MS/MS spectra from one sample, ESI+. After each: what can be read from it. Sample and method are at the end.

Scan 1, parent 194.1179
minor, ≤ 20 %: m/z 58.0657 [C3H8N+ (C8H8O2 lost)] 107.0493 112.9546 136.0474 148.9772 156.1443 175.0574 188.9250
major, > 20 %: m/z 135.0444 [C8H7O2+ (C3H9N lost)] 194.1178 [precursor]
Result: [M]+ of C11H16NO2; best candidate, uncertain: (4-carboxyphenyl)methyl-trimethylazanium, C[N+](C)(C)Cc1ccc(C(=O)O)cc1. Confidence 0.57. Observed at 7.6 min.
Ranked candidates for C11H16NO2 [M]+: (4-carboxyphenyl)methyl-trimethylazanium, C[N+](C)(C)Cc1ccc(C(=O)O)cc1, p=57% | (3-carboxyphenyl)methyl-trimethylazanium, C[N+](C)(C)Cc1cccc(C(=O)O)c1, p=6% | something else, p=37%

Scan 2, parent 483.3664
minor, ≤ 20 %: m/z 58.9062 67.8850 71.0678 104.1075 124.9377 153.8874 341.3052 [C21H41O3+ (C5H11NaO3 lost)] 437.2033 465.3124
major, > 20 %: m/z 115.0367 [C3H8NaO3+] 483.3675 [precursor]
Result: Tentative composition C26H52NaO6+. Confidence 0.53. Observed at 7.7 min.

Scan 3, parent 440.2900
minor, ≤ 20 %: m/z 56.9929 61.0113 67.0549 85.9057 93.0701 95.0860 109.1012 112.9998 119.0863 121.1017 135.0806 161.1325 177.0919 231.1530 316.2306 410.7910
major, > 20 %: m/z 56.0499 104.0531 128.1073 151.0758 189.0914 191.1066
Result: Small ions: 161.1325 C12H17+, 151.0758 C9H11O2+, 135.0806 C9H11O+, 128.1073 C7H14NO+, 121.1017 C9H13+, 119.0863 C9H11+, 109.1012 C8H13+, 95.0860 C7H11+, 93.0701 C7H9+, 67.0549 C5H7+, 56.0499 C3H6N+. No confident formula. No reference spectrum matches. Observed at 7.6 min.

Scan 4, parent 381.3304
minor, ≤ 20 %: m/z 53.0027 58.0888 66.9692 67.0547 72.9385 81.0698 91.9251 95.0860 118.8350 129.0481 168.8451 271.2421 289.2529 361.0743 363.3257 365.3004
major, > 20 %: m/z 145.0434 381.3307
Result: Small ions: 95.0860 C7H11+, 81.0698 C6H9+, 67.0547 C5H7+. No confident formula. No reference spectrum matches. Observed at 7.6 min.

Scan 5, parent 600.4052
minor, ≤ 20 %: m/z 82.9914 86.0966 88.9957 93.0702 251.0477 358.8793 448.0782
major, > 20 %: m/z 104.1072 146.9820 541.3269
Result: Small ions: 104.1072 C5H14NO+, 93.0702 C7H9+, 86.0966 C5H12N+. Commonly read as 104.1072 (choline), though other structures fit. No confident formula. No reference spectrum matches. Observed at 7.6 min.

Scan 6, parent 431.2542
minor, ≤ 20 %: m/z 69.0705 83.0858 95.0859 123.0809 134.9819 152.0792 165.0914 [C10H13O2+] 189.1279 191.0081 191.1076 205.1222
major, > 20 %: m/z 151.0757 [C9H11O2+] 431.2545 [precursor]
Result: Tentative composition C24H35N2O5+. This scan alone may not settle the call. Confidence 0.88. Observed at 7.6 min.

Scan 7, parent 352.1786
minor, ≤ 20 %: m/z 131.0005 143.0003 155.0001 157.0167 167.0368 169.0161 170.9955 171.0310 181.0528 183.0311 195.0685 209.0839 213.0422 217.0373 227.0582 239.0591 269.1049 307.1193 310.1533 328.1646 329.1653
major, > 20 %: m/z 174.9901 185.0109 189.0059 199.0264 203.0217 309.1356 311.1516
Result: Likely metal adduct ion. Confidence 0.76. Observed at 7.7 min.

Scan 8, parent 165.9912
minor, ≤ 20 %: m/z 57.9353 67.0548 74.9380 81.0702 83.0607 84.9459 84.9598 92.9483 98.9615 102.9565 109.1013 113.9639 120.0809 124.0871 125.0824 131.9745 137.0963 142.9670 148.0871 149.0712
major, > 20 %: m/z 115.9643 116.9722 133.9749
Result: Likely inorganic or metal-containing ion. Confidence 0.80. Observed at 7.6 min.

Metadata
Organism: Mus musculus
Mass spectrometer: Q Exactive
Sample: material: colon; method: reverse phase C18, positive ESI, Q Exactive; extract: methanol-water (1:1)
Data set: ABX 3D Mouse Plates 1-16
